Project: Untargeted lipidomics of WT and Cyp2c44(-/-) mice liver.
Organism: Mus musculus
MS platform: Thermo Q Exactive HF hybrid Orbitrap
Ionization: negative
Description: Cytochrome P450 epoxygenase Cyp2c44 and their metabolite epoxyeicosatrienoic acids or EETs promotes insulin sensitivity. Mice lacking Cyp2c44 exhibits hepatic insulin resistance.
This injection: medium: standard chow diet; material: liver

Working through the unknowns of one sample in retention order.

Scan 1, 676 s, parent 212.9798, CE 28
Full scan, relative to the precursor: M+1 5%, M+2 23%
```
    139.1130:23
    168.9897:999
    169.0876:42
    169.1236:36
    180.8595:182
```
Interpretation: [M-H]- of C4HF7O2; best candidate, uncertain: PFBA, O=C(O)C(F)(F)C(F)(F)C(F)(F)F. Confidence 0.58.
Ranked candidates for C4HF7O2 [M-H]-: PFBA, O=C(O)C(F)(F)C(F)(F)C(F)(F)F, p=0.58; other, p=0.42

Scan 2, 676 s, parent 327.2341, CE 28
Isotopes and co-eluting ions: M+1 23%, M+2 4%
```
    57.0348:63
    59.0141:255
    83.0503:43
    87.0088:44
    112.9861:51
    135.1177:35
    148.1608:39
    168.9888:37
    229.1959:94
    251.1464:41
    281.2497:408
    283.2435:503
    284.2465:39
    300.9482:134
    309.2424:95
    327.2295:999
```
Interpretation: Losses from the precursor: CO2 to 283.2435. By mass alone: 87.0088 C3H3O3-, 59.0141 C2H3O2-, 57.0348 C3H5O-.

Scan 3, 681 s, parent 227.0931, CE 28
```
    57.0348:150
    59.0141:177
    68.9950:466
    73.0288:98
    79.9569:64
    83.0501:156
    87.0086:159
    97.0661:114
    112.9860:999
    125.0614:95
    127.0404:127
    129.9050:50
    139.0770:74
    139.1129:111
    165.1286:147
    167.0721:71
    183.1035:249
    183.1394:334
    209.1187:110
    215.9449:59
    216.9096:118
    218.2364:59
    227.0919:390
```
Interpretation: Main product ions: 183.1035 C10H15O3-, 87.0086 C3H3O3-, 59.0141 C2H3O2-. Best ion formula, uncertain: C11H15O5-. The spectrum may be mixed.

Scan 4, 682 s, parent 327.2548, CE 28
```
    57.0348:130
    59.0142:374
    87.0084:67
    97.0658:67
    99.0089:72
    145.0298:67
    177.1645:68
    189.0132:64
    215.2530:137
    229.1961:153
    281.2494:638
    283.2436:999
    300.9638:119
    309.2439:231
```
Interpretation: Fragment formulas: 309.2439 C19H33O3-, 281.2494 C18H33O2-, 229.1961 C17H25-, 99.0089 C4H3O3-, 59.0142 C2H3O2-, 57.0348 C3H5O-. Composition C19H35O4-; not identified further. Confidence 1.00. The spectrum may be mixed.

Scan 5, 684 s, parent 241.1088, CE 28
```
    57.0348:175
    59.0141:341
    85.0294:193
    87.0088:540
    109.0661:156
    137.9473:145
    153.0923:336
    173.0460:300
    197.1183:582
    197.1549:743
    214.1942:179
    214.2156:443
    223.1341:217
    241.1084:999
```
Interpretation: Fragment formulas: 197.1183 C11H17O3-, 87.0088 C3H3O3-. Best ion formula, uncertain: C12H17O5-. Confidence 0.83. The spectrum may be mixed.

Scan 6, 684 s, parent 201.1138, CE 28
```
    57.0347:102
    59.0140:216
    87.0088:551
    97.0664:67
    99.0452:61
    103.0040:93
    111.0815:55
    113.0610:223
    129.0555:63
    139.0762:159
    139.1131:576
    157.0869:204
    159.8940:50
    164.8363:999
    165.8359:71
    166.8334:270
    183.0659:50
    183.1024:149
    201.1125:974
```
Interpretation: Fragment formulas: 139.1131 C9H15O-, 87.0088 C3H3O3-. Composition C10H17O4-; not identified further. Confidence 0.97. The spectrum may be mixed.

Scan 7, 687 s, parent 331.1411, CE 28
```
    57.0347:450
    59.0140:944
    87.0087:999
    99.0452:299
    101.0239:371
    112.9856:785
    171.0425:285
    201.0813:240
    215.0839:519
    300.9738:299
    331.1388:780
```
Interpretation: Best ion formula, uncertain: C15H23O8-. Another ion of the same compound would help confirm this. Confidence 0.71. The spectrum may be mixed.

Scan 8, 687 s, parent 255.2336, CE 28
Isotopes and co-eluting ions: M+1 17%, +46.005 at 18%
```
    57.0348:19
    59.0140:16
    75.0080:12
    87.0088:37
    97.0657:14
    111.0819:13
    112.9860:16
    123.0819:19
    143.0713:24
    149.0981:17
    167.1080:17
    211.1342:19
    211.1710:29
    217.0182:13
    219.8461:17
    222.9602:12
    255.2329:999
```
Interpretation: Best ion formula, uncertain: C16H31O2-.

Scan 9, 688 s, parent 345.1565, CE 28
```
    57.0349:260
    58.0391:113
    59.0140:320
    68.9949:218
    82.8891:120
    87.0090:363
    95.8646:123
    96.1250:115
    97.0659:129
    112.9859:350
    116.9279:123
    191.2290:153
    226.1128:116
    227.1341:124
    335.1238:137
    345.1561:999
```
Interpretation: Best ion formula, uncertain: C16H25O8-. The call may need more than this one scan. The spectrum may be mixed.

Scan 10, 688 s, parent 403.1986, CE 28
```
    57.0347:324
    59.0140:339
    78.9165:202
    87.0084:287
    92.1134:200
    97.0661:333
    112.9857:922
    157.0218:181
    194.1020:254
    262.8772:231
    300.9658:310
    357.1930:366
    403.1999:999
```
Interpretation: Losses from the precursor: CH2O2 to 357.1930. By mass alone: 97.0661 C6H9O-, 59.0140 C2H3O2-, 57.0347 C3H5O-. The spectrum may be mixed.

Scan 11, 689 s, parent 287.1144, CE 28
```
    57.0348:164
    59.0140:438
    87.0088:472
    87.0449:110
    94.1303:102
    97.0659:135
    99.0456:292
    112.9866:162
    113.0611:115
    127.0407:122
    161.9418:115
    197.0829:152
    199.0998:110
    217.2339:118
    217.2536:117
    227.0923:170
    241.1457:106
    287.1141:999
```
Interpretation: Main product ions: 227.0923 C11H15O5-, 99.0456 C5H7O2-, 87.0088 C3H3O3-, 59.0140 C2H3O2-. Best ion formula, uncertain: C13H19O7-. Confidence 0.57. The spectrum may be mixed.

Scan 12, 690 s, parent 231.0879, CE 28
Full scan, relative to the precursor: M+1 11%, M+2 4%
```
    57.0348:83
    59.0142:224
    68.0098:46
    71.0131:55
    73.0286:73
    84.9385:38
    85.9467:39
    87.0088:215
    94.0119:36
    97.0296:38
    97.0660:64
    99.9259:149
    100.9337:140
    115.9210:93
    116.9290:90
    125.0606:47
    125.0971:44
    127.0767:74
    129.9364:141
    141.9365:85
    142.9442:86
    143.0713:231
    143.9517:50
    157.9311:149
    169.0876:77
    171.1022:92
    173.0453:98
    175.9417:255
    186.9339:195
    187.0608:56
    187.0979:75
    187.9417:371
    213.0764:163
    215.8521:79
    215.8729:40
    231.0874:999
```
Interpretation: Best ion formula, uncertain: C10H15O6-. The call may need more than this one scan.

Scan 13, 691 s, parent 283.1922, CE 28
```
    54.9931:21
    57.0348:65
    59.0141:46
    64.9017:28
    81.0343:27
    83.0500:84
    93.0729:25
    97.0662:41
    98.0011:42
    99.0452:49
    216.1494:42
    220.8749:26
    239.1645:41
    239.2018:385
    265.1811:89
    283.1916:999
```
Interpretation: Main product ions: 265.1811 C16H25O3-, 239.2018 C15H27O2-. Ion C16H27O4-, likely [M-H]- of C16H28O4; structure open. Confidence 0.89. The spectrum may be mixed.

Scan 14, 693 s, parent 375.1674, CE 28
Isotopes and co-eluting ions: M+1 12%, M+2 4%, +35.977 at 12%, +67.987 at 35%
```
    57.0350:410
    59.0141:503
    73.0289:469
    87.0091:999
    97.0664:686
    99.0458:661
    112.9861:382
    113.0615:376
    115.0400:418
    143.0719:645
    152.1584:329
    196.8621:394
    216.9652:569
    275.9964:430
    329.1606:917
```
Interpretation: Fragments: 329.1606 C16H25O7-, 99.0458 C5H7O2-, 97.0664 C6H9O-, 87.0091 C3H3O3-. Best ion formula, uncertain: C17H27O9-. Confidence 0.79.

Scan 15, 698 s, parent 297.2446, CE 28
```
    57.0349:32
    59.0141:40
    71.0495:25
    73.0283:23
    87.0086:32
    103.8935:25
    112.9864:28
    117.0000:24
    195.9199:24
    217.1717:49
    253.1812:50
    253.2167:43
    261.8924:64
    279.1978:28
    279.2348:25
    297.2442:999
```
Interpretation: Fragment formulas: 253.2167 C16H29O2-, 253.1812 C15H25O3-. Best ion formula, uncertain: C18H33O3-. The spectrum may be mixed.
